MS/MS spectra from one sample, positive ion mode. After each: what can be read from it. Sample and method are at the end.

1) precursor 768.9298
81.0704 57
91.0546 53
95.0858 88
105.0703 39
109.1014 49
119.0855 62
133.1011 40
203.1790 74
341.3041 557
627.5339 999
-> Small ions: 119.0855 C9H11+, 95.0858 C7H11+, 91.0546 C7H7+, 81.0704 C6H9+. The spectrum may be mixed. Observed at 10.1 min. Energy setting: 25.

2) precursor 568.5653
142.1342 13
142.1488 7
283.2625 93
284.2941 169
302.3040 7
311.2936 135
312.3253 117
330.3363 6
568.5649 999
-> Composition C36H74NO3+; not identified further. Observed at 10.2 min. Energy setting: 25.

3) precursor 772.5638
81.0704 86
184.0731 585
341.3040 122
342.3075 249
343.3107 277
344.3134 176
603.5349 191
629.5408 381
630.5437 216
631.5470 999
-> Neutral losses: C2H8NO4P to 631.5470. Small ions: 81.0704 C6H9+. Observed at 10.2 min. Energy setting: 25.

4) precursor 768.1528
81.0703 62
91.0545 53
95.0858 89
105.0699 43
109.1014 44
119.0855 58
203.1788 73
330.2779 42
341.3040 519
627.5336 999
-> Small ions: 119.0855 C9H11+, 95.0858 C7H11+, 91.0545 C7H7+, 81.0703 C6H9+. The spectrum may be mixed. Observed at 10.2 min. Energy setting: 25.

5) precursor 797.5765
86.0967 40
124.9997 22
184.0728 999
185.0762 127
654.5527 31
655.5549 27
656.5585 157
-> Tentative composition C44H82N2O8P+. Confidence 0.64. The spectrum may be mixed. Observed at 10.2 min. Energy setting: 25.
Peak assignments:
- 86.0967 C5H12N+
- 184.0728 C5H15NO4P+

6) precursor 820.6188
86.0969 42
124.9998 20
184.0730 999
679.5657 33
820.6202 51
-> Likely formula C48H86NO7P ([M+H]+, ion C48H87NO7P+). Confidence 0.84. Observed at 10.2 min. Energy setting: 25.
Peak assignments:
- 86.0969 C5H12N+
- 184.0730 C5H15NO4P+
- 820.6202 C48H87NO7P+ (precursor)

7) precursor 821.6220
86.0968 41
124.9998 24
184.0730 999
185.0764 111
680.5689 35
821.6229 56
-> Probably PC O-40:6, C48H86NO7P, as [M+H]+. What was isolated is the M+1 isotope of that ion. Confidence 0.79. Observed at 10.2 min. Energy setting: 25.

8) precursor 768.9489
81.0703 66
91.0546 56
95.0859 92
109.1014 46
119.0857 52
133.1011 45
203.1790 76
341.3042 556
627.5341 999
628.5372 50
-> Small ions: 119.0857 C9H11+, 95.0859 C7H11+, 91.0546 C7H7+, 81.0703 C6H9+. The spectrum may be mixed. Observed at 10.2 min. Energy setting: 25.

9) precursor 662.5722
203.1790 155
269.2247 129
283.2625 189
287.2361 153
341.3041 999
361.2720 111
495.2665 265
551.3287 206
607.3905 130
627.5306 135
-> Tentative composition C41H76NO5+. This scan alone may not settle the call. Observed at 10.2 min. Energy setting: 25.

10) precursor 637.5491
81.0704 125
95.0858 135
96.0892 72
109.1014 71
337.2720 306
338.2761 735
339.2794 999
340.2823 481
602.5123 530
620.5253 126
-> Tentative composition C38H73N2O5+. Another ion of the same compound would help confirm this. Observed at 10.2 min. Energy setting: 25.

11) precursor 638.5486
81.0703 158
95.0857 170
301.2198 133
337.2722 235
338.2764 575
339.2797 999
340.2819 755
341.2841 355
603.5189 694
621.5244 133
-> Neutral losses: NH3 to 621.5244. Small ions: 95.0857 C7H11+, 81.0703 C6H9+. Observed at 10.2 min. Energy setting: 25.

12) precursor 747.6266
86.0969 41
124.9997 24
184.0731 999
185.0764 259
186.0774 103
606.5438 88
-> Probably SM 37:1;O2, C42H85N2O6P, as [M+H]+. What was isolated is the M+2 isotope of that ion. Confidence 0.90. Observed at 10.3 min. Energy setting: 25.

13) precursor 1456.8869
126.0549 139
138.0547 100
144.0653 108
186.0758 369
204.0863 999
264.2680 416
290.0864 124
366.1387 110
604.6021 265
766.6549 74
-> Likely formula C71H129N3O27 ([M+H]+, ion C71H130N3O27+). Class: Sphingolipids. Confidence 0.88. Observed at 10.3 min. Energy setting: 25.
Peak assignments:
- 126.0549 C6H8NO2+
- 138.0547 C7H8NO2+
- 144.0653 C6H10NO3+
- 186.0758 C8H12NO4+
- 204.0863 C8H14NO5+
- 264.2680 C18H34N+
- 290.0864 C11H16NO8+
- 366.1387 C14H24NO10+
Candidates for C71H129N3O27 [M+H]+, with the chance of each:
- 0.46 CCCCCCCCCCCCCC=CC(O)C(COC1OC(CO)C(OC2OC(CO)C(OC3OC(CO)C(O)C(O)C3NC(C)=O)C(OC3(C(=O)O)CC(O)C(NC(=O)CO)C(C(O)C(O)CO)O3)C2O)C(O)C1O)NC(=O)CCCCCCCCCCCCCCCCCCCCC
- 0.54 something else

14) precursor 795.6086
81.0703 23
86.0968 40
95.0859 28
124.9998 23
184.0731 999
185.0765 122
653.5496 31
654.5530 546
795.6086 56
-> Probably PC O-38:5, C46H84NO7P, as [M+H]+. What was isolated is the M+1 isotope of that ion. Confidence 0.78. The spectrum may be mixed. Observed at 10.3 min. Energy setting: 25.

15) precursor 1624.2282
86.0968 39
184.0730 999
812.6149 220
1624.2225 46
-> Probably PC 38:3, C46H86NO8P, as [2M+H]+. Another ion of the same compound would help confirm this. Confidence 0.71. Observed at 10.3 min. Energy setting: 25.
Peak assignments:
- 184.0730 C5H15NO4P+
- 1624.2225 C92H173N2O16P2+ (precursor)

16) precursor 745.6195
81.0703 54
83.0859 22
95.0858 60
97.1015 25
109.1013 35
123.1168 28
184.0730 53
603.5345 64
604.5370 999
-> Tentative composition C42H86N2O6P+. Confidence 0.66. The spectrum may be mixed. Observed at 10.3 min. Energy setting: 25.
Peak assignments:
- 81.0703 C6H9+
- 95.0858 C7H11+
- 184.0730 C5H15NO4P+

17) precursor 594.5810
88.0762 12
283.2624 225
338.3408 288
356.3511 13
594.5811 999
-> Composition C38H76NO3+; not identified further. Observed at 10.4 min. Energy setting: 25.

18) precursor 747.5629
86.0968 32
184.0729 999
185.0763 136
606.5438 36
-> Tentative composition C40H80N2O8P+. The spectrum may be mixed. Observed at 10.4 min. Energy setting: 25.
Peak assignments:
- 184.0729 C5H15NO4P+

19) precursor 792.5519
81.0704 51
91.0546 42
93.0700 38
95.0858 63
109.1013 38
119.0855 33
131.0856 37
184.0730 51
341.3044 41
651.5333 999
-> Composition C45H79NO8P+; not identified further. Observed at 10.4 min. Energy setting: 25.

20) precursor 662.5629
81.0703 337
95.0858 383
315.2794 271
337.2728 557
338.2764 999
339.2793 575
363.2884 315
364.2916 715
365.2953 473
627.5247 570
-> Tentative composition C41H74NO5+. What was isolated is the M+2 isotope of that ion. Observed at 10.4 min. Energy setting: 25.

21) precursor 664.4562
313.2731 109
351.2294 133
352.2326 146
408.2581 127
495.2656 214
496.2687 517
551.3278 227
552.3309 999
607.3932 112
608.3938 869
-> Composition C42H64O4P+; not identified further. What was isolated is the M+1 isotope of that ion. The spectrum may be mixed. Observed at 10.4 min. Energy setting: 25.

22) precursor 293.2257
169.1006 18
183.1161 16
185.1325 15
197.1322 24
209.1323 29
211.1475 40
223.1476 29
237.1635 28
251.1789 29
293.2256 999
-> Composition C22H29+; not identified further. Another ion of the same compound would help confirm this. Confidence 0.97. Observed at 10.5 min. Energy setting: 25.
Peak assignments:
- 169.1006 C13H13+
- 185.1325 C14H17+
- 197.1322 C15H17+ loss of C7H12
- 209.1323 C16H17+ loss of C6H12
- 237.1635 C18H21+ loss of C4H8
- 251.1789 C19H23+ loss of C3H6
- 293.2256 C22H29+ (precursor)

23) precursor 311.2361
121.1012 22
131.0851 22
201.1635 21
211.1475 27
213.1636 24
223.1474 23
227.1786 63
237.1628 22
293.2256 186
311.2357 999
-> Neutral losses: H2O to 293.2256. Small ions: 131.0851 C10H11+, 121.1012 C9H13+. Observed at 10.5 min. Energy setting: 25.

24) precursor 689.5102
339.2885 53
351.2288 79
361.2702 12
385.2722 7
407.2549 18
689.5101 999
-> Tentative composition C43H70NaO5+. Observed at 10.5 min. Energy setting: 25.
Peak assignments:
- 339.2885 C19H40NaO3+
- 351.2288 C22H32NaO2+
- 385.2722 C23H38NaO3+
- 407.2549 C25H36NaO3+
- 689.5101 C43H70NaO5+ (precursor)

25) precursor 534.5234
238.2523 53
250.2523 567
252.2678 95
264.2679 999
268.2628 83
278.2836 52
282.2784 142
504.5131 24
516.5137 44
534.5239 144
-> Composition C35H68NO2+; not identified further. Observed at 10.5 min. Energy setting: 25.

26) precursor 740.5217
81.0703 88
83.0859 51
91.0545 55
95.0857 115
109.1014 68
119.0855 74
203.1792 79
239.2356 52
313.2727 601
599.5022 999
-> Small ions: 119.0855 C9H11+, 109.1014 C8H13+, 95.0857 C7H11+, 91.0545 C7H7+, 83.0859 C6H11+, 81.0703 C6H9+. Observed at 10.5 min. Energy setting: 25.

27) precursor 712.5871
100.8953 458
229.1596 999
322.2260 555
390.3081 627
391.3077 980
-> Tentative composition C45H78NO5+. Class: Glycerolipids. This scan alone may not settle the call. Confidence 0.74. Observed at 10.5 min. Energy setting: 25.
Peak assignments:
- 229.1596 C16H21O+
- 391.3077 C24H41NO3+•

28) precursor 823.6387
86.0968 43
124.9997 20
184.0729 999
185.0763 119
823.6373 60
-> [M+H]+ of PC O-40:5, C48H88NO7P. What was isolated is the M+1 isotope of that ion. Confidence 0.93. Observed at 10.5 min. Energy setting: 25.

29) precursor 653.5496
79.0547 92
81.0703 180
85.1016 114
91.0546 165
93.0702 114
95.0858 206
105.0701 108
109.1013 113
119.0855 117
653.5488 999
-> Tentative composition C43H73O4+. Confidence 0.88. Observed at 10.6 min. Energy setting: 25.
Peak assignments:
- 79.0547 C6H7+
- 81.0703 C6H9+
- 85.1016 C6H13+
- 91.0546 C7H7+
- 93.0702 C7H9+
- 95.0858 C7H11+
- 105.0701 C8H9+
- 109.1013 C8H13+
- 119.0855 C9H11+
- 653.5488 C43H73O4+ (precursor)

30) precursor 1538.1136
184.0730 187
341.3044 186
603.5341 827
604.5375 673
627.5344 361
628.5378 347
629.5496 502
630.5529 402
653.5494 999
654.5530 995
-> Composition C84H160N2NaO16P2+; not identified further. Another ion of the same compound would help confirm this. Much of the strong signal is not assigned to this ion. Observed at 10.6 min. Energy setting: 25.

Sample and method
Mass spectrometer: Thermo Q Exactive Plus Orbitrap
Run type: pooled QC
Method: positive mode, reversed phase C18
Sample: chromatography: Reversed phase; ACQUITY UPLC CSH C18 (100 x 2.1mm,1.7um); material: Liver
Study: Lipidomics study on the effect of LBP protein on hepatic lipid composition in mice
